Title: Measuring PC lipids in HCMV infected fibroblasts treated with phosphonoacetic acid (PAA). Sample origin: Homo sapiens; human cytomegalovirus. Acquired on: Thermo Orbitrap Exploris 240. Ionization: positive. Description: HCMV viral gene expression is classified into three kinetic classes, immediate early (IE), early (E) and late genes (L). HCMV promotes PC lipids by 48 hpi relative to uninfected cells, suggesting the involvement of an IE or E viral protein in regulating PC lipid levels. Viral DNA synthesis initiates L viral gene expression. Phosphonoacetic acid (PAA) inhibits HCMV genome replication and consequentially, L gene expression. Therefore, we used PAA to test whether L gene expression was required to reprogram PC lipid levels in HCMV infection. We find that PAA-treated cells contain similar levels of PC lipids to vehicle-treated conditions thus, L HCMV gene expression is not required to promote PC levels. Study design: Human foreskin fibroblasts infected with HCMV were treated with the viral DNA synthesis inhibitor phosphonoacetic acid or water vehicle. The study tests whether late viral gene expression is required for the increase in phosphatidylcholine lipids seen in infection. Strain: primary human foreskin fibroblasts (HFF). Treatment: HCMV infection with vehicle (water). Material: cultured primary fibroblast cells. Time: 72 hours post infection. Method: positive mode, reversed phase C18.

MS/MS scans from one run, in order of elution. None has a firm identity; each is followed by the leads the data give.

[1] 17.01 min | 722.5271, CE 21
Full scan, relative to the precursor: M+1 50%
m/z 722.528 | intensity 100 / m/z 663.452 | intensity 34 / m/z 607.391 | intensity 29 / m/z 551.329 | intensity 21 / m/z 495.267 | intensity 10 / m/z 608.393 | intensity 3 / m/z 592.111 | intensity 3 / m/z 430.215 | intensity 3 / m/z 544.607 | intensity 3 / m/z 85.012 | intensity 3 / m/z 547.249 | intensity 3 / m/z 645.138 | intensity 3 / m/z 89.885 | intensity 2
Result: Mass differences fit C3H9N to 663.452. Formula candidates: C45H73NO4P+ 0.47.

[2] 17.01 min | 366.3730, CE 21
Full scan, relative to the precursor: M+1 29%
m/z 366.373 | intensity 100 | label C24H48NO+ (precursor) / m/z 284.295 | intensity 9 | label C18H38NO+ loss of C6H10 / m/z 202.090 | intensity 1 / m/z 89.063 | intensity 1 / m/z 66.026 | intensity 1 / m/z 211.240 | intensity 1 / m/z 108.889 | intensity 1 / m/z 273.711 | intensity 1 / m/z 155.833 | intensity 1
Result: Ion formula probably C24H48NO+. Confidence 0.68.
Chance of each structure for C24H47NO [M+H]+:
N-cyclohexyloctadecanamide, CCCCCCCCCCCCCCCCCC(=O)NC1CCCCC1: 0.14
something else: 0.86

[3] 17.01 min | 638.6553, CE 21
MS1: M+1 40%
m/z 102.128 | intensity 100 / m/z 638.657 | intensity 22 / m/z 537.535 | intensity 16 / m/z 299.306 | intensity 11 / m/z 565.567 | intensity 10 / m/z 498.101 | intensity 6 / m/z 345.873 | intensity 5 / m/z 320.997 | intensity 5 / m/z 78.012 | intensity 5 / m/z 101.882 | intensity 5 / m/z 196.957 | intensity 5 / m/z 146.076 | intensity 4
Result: Formula candidates: C40H84N3O2+ 0.32.

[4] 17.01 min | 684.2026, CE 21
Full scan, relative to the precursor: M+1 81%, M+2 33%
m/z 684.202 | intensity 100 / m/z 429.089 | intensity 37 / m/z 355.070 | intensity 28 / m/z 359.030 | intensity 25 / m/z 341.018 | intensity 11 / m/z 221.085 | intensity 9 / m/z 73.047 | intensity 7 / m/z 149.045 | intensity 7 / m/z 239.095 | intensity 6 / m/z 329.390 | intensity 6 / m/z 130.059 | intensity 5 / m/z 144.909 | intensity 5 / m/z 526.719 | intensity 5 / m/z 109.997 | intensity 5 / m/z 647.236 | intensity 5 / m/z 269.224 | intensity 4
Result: Likely siloxane background ion. Confidence 0.95.

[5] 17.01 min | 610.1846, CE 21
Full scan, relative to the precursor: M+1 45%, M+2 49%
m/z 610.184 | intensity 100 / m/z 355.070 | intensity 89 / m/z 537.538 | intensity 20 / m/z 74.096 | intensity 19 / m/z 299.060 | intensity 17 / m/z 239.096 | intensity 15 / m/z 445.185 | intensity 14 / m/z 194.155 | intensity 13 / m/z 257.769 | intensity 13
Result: Likely siloxane background ion. This scan alone may not settle the call. Confidence 0.93.

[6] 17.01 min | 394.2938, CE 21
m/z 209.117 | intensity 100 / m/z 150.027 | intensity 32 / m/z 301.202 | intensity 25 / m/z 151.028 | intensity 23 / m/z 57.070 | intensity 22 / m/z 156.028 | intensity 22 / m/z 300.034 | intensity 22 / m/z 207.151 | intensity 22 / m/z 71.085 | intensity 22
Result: Unassigned.

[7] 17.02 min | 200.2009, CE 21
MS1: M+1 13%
m/z 200.201 | intensity 100 | label C12H26NO+ (precursor) / m/z 140.143 | intensity 32 | label C9H18N+ loss of C3H8O / m/z 168.175 | intensity 1
Result: C12H26NO+; most likely C12H25NO as [M+H]+. No structure assigned. Confidence 0.76.

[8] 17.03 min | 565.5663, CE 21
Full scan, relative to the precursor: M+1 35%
m/z 565.566 | intensity 100 | label C36H73N2O2+ (precursor) / m/z 282.279 | intensity 23 | label C18H36NO+ / m/z 310.310 | intensity 21 | label C20H40NO+ / m/z 327.337 | intensity 21 | label C20H43N2O+ / m/z 299.306 | intensity 20 | label C18H39N2O+ / m/z 281.295 | intensity 15 | label C18H37N2+ / m/z 309.326 | intensity 15 | label C20H41N2+ / m/z 90.039 | intensity 3 / m/z 82.937 | intensity 3 / m/z 303.902 | intensity 2 / m/z 431.051 | intensity 2 / m/z 170.101 | intensity 2 / m/z 214.161 | intensity 2
Result: Likely N-[2-(hexadecanoylamino)ethyl]octadecanamide, CCCCCCCCCCCCCCCCCC(=O)NCCNC(=O)CCCCCCCCCCCCCCC or a close isomer (C36H72N2O2, [M+H]+). Confidence 0.72.
Chance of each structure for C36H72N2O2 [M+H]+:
N-[2-(hexadecanoylamino)ethyl]octadecanamide, CCCCCCCCCCCCCCCCCC(=O)NCCNC(=O)CCCCCCCCCCCCCCC: 0.72
something else: 0.28

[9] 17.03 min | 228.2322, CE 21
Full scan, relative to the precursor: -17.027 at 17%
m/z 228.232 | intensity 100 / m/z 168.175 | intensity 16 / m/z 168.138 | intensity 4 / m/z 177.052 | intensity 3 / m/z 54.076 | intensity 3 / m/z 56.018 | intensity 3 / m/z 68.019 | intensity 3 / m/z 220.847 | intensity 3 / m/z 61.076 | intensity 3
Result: Ion formula probably C14H30NO+.

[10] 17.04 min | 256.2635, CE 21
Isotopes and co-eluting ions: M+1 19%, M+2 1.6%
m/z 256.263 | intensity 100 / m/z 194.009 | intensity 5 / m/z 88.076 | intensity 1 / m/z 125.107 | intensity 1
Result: Composition C16H34NO+; not identified further. Possibly formed in the source.

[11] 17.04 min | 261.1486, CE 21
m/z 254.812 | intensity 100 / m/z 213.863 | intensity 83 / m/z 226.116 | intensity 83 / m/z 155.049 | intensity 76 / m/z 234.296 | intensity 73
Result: Ion formula probably C16H21O3+. This scan alone may not settle the call.

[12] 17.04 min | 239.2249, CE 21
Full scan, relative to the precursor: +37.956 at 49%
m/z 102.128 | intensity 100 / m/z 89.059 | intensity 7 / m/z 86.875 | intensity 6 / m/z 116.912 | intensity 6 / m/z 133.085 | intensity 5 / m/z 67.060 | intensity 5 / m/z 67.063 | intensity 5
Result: Unknown.

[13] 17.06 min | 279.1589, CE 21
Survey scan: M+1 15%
m/z 149.023 | intensity 100 | label C8H5O3+ loss of C8H18O / m/z 167.034 | intensity 37 | label C8H7O4+ loss of C8H16 / m/z 71.086 | intensity 8 | label C5H11+ / m/z 57.070 | intensity 7 | label C4H9+ / m/z 279.159 | intensity 5 | label C16H23O4+ (precursor)
Result: Tentatively MEHP, CCCCC(CC)COC(=O)c1ccccc1C(=O)O (C16H22O4, [M+H]+). Likely class: Benzene and substituted derivatives. Confidence 0.67.
Chance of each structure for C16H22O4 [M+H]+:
MEHP, CCCCC(CC)COC(=O)c1ccccc1C(=O)O: 0.67
Octyl hydrogen phthalate, CCCCCCCCOC(=O)c1ccccc1C(=O)O: 0.04
something else: 0.29

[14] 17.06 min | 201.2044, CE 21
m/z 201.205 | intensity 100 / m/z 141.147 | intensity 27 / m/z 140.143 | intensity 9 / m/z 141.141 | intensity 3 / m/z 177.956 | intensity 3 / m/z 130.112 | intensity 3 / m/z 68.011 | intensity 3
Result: Composition C12H26NO+; not identified further. The selected precursor is its M+1 isotope peak.

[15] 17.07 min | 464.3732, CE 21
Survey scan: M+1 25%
m/z 74.096 | intensity 100 | label C4H12N+ / m/z 464.374 | intensity 7 | label C28H50NO4+ (precursor)
Result: Ion formula probably C28H50NO4+. Confidence 0.71.

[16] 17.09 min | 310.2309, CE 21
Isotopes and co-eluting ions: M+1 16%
m/z 310.231 | intensity 100 | label C17H32N3S+ (precursor) / m/z 207.186 | intensity 49 | label C13H23N2+ loss of C4H9NS / m/z 125.107 | intensity 23 | label C7H13N2+ loss of C10H19NS / m/z 83.086 | intensity 2 / m/z 184.894 | intensity 1 / m/z 102.034 | intensity 1
Result: Tentatively N,N'-dicyclohexylthiomorpholine-4-carboximidamide, C1CCC(N=C(NC2CCCCC2)N2CCSCC2)CC1 (C17H31N3S, [M+H]+). Confidence 0.57.
Chance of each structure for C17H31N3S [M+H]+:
N,N'-dicyclohexylthiomorpholine-4-carboximidamide, C1CCC(N=C(NC2CCCCC2)N2CCSCC2)CC1: 0.57
something else: 0.43

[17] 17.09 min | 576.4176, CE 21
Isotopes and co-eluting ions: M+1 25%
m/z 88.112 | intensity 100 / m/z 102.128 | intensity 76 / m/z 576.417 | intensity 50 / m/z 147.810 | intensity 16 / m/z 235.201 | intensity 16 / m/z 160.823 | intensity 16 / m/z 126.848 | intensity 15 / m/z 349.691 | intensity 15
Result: Not annotated.

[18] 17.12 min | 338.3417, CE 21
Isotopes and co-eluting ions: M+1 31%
m/z 338.342 | intensity 100 | label C22H44NO+ (precursor) / m/z 256.263 | intensity 7 | label C16H34NO+ loss of C6H10 / m/z 321.314 | intensity 2 | label C22H41O+ loss of NH3 / m/z 303.305 | intensity 1 | label C22H39+ loss of H2O + NH3 / m/z 111.117 | intensity 1 | label C8H15+ / m/z 83.085 | intensity 1 | label C6H11+ / m/z 97.101 | intensity 1 | label C7H13+
Result: C22H44NO+; most likely C22H43NO as [M+H]+. No structure assigned. Confidence 0.75.
Chance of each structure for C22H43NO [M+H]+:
N-cyclohexylhexadecanamide, CCCCCCCCCCCCCCCC(=O)NC1CCCCC1: 0.11
something else: 0.89

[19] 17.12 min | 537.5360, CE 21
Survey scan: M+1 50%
m/z 537.535 | intensity 100 | label C34H69N2O2+ (precursor) / m/z 299.306 | intensity 51 | label C18H39N2O+ / m/z 282.279 | intensity 51 | label C18H36NO+ / m/z 281.295 | intensity 30 | label C18H37N2+ / m/z 120.848 | intensity 3 / m/z 504.391 | intensity 3 / m/z 344.851 | intensity 3 / m/z 64.977 | intensity 3 / m/z 155.827 | intensity 3 / m/z 80.985 | intensity 2 / m/z 251.989 | intensity 2 / m/z 187.217 | intensity 2 | label C11H27N2+ / m/z 209.143 | intensity 2
Result: Likely N-[2-(hexadecanoylamino)ethyl]hexadecanamide, CCCCCCCCCCCCCCCC(=O)NCCNC(=O)CCCCCCCCCCCCCCC or a close isomer (C34H68N2O2, [M+H]+). Confidence 0.71.
Chance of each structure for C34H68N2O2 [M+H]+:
N-[2-(hexadecanoylamino)ethyl]hexadecanamide, CCCCCCCCCCCCCCCC(=O)NCCNC(=O)CCCCCCCCCCCCCCC: 0.71
2-hexyl-N-[2-(2-hexyldecanoylamino)ethyl]decanamide, CCCCCCCCC(CCCCCC)C(=O)NCCNC(=O)C(CCCCCC)CCCCCCCC: 0.04
something else: 0.25

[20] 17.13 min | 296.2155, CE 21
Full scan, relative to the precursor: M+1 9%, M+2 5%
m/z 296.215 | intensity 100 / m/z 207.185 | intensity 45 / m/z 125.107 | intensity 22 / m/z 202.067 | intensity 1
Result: Formula candidates: C16H30N3S+ 0.88. If right, neutral C16H29N3S, [M+H]+. If C16H30N3S+: assigned ions: 207.185 C13H23N2+, 125.107 C7H13N2+.

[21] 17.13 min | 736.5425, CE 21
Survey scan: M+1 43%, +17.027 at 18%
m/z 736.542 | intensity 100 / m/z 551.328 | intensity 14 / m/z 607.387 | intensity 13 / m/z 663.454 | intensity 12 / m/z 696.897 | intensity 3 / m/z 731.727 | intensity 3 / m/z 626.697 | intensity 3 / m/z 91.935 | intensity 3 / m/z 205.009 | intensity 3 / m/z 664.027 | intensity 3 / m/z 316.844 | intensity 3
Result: Ion formula probably C51H71NNaO+. This scan alone may not settle the call.

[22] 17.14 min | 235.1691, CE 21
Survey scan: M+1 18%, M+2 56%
m/z 235.169 | intensity 100 | label C15H23O2+ (precursor) / m/z 179.106 | intensity 3 | label C11H15O2+ loss of C4H8 / m/z 83.076 | intensity 1 / m/z 54.023 | intensity 1
Result: Ion formula probably C15H23O2+. Confidence 0.71.

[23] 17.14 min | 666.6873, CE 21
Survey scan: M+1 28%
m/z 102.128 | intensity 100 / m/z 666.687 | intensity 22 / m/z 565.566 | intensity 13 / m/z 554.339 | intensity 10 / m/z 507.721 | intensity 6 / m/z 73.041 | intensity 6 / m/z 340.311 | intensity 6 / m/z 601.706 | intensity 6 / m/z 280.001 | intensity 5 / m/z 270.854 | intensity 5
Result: Formula candidates: C42H88N3O2+ 0.12.

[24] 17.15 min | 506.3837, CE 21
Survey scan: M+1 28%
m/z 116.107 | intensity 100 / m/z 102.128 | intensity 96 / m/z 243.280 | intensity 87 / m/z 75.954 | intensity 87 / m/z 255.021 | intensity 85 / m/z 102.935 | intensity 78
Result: Ion formula probably C30H52NO5+. This scan alone may not settle the call. Some main peaks are unassigned, so the spectrum may be mixed.

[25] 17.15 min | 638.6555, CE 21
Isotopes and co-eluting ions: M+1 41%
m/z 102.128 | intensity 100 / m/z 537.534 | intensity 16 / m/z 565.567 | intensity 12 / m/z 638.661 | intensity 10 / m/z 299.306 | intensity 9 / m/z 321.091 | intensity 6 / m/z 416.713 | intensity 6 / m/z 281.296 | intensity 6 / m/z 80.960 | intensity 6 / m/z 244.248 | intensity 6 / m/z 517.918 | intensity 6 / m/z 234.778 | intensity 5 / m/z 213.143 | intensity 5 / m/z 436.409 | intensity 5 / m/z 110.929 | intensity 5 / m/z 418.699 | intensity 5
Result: Formula candidates: C40H84N3O2+ 0.26.
